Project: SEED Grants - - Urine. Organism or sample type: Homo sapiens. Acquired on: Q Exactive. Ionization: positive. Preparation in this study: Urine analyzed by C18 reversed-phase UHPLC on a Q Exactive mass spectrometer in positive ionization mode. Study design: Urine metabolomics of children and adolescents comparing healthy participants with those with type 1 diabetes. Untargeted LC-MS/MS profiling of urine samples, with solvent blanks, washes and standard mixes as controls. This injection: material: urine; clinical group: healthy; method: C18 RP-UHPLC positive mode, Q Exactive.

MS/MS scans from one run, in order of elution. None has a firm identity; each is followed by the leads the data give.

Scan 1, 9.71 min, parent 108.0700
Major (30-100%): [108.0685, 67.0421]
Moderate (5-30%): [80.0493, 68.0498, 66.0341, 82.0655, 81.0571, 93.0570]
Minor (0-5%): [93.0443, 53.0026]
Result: Low-mass fragments fit 80.0493 C5H6N+, 68.0498 C4H6N+, 66.0341 C4H4N+.

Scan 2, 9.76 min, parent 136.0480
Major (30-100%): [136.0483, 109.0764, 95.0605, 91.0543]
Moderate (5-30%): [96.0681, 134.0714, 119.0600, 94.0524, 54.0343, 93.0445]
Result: Low-mass fragments fit 54.0343 C3H4N+.

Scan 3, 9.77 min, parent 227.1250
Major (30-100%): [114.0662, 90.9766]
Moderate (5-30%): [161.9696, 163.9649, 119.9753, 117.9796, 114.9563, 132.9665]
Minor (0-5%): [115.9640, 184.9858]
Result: Reads as inorganic or metal-containing ion.

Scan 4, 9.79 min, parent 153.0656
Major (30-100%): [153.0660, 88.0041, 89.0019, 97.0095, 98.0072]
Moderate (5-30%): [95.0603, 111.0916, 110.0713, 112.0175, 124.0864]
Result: Tentative composition C7H9N2O2+. This scan alone may not settle the call.

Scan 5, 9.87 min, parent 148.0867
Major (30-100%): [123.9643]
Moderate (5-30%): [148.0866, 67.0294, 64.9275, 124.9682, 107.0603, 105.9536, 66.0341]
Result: Tentative composition C8H10N3+. Some main peaks are unassigned, so the spectrum may be mixed.

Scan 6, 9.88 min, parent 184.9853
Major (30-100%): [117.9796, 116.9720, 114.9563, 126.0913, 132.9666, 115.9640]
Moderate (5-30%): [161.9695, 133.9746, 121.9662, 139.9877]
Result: Reads as inorganic or metal-containing ion.

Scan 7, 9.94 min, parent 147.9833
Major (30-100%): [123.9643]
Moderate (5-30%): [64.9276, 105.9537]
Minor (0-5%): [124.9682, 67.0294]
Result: Reads as inorganic or metal-containing ion.

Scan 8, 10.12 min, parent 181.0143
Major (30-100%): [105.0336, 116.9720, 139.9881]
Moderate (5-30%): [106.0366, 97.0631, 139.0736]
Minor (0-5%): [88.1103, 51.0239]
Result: Reads as inorganic or metal-containing ion. This scan alone may not settle the call.

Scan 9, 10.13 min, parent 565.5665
Major (30-100%): [310.3089 [C20H40NO+], 282.2784 [C18H36NO+]]
Moderate (5-30%): [309.3260 [C20H41N2+], 299.3047 [C18H39N2O+], 281.2950 [C18H37N2+], 327.3347, 71.8780, 320.7728, 283.2819, 499.5576]
Result: [M+H]+ of C36H72N2O2; probably N-[2-(hexadecanoylamino)ethyl]octadecanamide, CCCCCCCCCCCCCCCCCC(=O)NCCNC(=O)CCCCCCCCCCCCCCC or a near isomer.
Structure candidates for C36H72N2O2 [M+H]+, most likely first: N-[2-(hexadecanoylamino)ethyl]octadecanamide, CCCCCCCCCCCCCCCCCC(=O)NCCNC(=O)CCCCCCCCCCCCCCC, p=73%; none of these, p=27%

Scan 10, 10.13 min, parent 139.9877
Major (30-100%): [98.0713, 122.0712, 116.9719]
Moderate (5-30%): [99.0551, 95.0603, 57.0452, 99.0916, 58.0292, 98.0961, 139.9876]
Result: Not annotated.

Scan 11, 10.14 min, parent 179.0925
Major (30-100%): [105.0334, 137.0819 [C6H9N4+]]
Minor (0-5%): [95.0601 [C5H7N2+], 162.1030, 137.1070, 91.0539]
Result: Tentative composition C8H11N4O+.

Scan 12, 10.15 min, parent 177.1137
Major (30-100%): [136.0481, 177.1135 [precursor], 135.0794 [C7H9N3+•], 95.0604 [C5H7N2+]]
Moderate (5-30%): [134.0713 [C7H8N3+], 136.0865 [C7H10N3+], 82.0526, 94.0524 [C5H6N2+•]]
Minor (0-5%): [175.0980, 54.0343 [C3H4N+]]
Result: Tentative composition C9H13N4+.

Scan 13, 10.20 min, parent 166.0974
Major (30-100%): [124.0869 [C6H10N3+], 122.0712 [C6H8N3+], 166.0972 [precursor], 125.0820]
Moderate (5-30%): [83.0605 [C4H7N2+], 148.0870 [C8H10N3+], 120.0807, 123.0745, 107.0603 [C6H7N2+], 125.0713 [C6H9N2O+]]
Result: Likely formula C8H11N3O ([M+H]+, ion C8H12N3O+).
Structure candidates for C8H11N3O [M+H]+, most likely first: N-[(2-methylpyrimidin-4-yl)methyl]acetamide, CC(=O)NCc1ccnc(C)n1, p=5%; CC(=O)Cc1cnc(C)nc1N (in silico), p=5%; Cc1ncc(CCC=O)c(N)n1 (in silico), p=3%; none of these, p=87%

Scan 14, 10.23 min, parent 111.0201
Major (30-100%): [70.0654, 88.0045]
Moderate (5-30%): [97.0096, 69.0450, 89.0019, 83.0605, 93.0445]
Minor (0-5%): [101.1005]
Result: Unassigned.

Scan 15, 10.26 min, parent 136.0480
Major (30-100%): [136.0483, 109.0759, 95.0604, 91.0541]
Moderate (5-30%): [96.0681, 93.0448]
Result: No confident match or formula.

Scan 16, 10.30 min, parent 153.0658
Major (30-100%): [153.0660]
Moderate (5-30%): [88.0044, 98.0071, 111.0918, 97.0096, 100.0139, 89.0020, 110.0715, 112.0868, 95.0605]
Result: Composition C7H9N2O2+; not identified further. This scan alone may not settle the call.

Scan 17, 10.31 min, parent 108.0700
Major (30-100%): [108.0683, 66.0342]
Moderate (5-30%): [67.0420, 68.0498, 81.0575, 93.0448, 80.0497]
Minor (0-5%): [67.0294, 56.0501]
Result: Low-mass fragments fit 93.0448 C5H5N2+, 80.0497 C5H6N+, 68.0498 C4H6N+, 67.0294 C3H3N2+, 66.0342 C4H4N+.

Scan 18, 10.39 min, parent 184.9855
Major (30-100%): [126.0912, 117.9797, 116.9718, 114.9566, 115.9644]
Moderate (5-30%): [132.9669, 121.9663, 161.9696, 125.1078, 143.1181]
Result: Reads as inorganic or metal-containing ion.

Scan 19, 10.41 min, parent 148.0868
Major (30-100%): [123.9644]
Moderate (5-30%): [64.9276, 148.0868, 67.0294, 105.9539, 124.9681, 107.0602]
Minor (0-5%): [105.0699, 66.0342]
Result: Tentative composition C8H10N3+. Some main peaks are unassigned, so the spectrum may be mixed.

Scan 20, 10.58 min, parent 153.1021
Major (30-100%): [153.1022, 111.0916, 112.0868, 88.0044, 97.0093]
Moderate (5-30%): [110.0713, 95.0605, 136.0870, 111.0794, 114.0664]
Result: Tentative composition C8H13N2O+. This scan alone may not settle the call.

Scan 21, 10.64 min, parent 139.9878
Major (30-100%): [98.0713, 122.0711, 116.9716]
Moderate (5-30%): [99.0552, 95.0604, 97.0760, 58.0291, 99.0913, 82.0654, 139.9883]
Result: Not annotated.

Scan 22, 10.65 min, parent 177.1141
Major (30-100%): [136.0482, 177.1139 [precursor]]
Moderate (5-30%): [135.0792 [C7H9N3+•], 95.0605 [C5H7N2+], 134.0711 [C7H8N3+], 82.0526, 94.0527, 54.0343 [C3H4N+]]
Minor (0-5%): [136.0870 [C7H10N3+], 175.0980]
Result: Tentative composition C9H13N4+.

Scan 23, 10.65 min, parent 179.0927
Major (30-100%): [105.0335, 137.0826 [C6H9N4+]]
Moderate (5-30%): [95.0605 [C5H7N2+]]
Minor (0-5%): [179.0928 [precursor], 162.1024, 137.1077]
Result: Tentative composition C8H11N4O+.
Structure candidates for C8H10N4O [M+H]+, most likely first: N-(diaminomethylideneamino)benzamide, NC(N)=NNC(=O)c1ccccc1, p=15%; N-[(E)-C-aminocarbonohydrazonoyl]benzamide, NN=C(N)NC(=O)c1ccccc1, p=6%; none of these, p=79%

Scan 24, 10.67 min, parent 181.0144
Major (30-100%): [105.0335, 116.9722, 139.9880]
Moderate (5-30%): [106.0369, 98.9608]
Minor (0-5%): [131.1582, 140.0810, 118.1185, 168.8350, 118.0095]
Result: Reads as inorganic or metal-containing ion.

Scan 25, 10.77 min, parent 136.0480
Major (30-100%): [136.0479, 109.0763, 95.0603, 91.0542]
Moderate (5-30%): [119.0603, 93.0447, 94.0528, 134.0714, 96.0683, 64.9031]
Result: No confident match or formula.

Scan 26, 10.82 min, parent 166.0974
Major (30-100%): [125.0821, 124.0868 [C6H10N3+], 166.0973 [precursor], 83.0605 [C4H7N2+]]
Moderate (5-30%): [148.0868 [C8H10N3+], 149.0819, 109.0756 [C6H9N2+], 59.0608 [C2H7N2+]]
Minor (0-5%): [120.0801, 82.0652 [C5H8N+]]
Result: Likely formula C8H11N3O ([M+H]+, ion C8H12N3O+).
Structure candidates for C8H11N3O [M+H]+, most likely first: N-(2,5-dimethylpyrimidin-4-yl)acetamide, CC(=O)Nc1nc(C)ncc1C (in silico), p=9%; CC(=O)Nc1cnc(C)nc1C (in silico), p=4%; CC(=O)Nc1nc(C)cnc1C (in silico), p=4%; none of these, p=83%

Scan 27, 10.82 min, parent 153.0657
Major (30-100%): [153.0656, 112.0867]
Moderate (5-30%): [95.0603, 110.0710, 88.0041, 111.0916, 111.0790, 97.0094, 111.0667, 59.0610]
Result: Composition C7H9N2O2+; not identified further. This scan alone may not settle the call.

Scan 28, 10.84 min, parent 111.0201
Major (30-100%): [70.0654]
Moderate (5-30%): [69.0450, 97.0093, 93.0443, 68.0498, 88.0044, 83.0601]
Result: Not annotated.

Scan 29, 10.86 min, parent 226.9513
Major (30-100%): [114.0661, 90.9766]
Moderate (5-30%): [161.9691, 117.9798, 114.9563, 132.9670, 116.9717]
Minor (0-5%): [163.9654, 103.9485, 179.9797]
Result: Reads as inorganic or metal-containing ion.

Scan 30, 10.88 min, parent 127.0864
Major (30-100%): [127.0865 [precursor], 85.0761 [C4H9N2+], 59.0608 [C2H7N2+]]
Moderate (5-30%): [68.0497 [C4H6N+], 69.0338 [C4H5O+], 84.0807 [C5H10N+], 86.0963, 86.0602 [C4H8NO+], 58.0656 [C3H8N+], 82.0654 [C5H8N+]]
Result: Likely formula C6H10N2O ([M+H]+, ion C6H11N2O+).
Structure candidates for C6H10N2O [M+H]+, most likely first: 2,4-dimethyl-4,5-dihydro-1H-pyrimidin-6-one, CC1=NC(C)CC(=O)N1, p=42%; 2-methyl-1,4,5,6-tetrahydro-1,3-diazepin-7-one, CC1=NCCCC(=O)N1, p=6%; none of these, p=52%
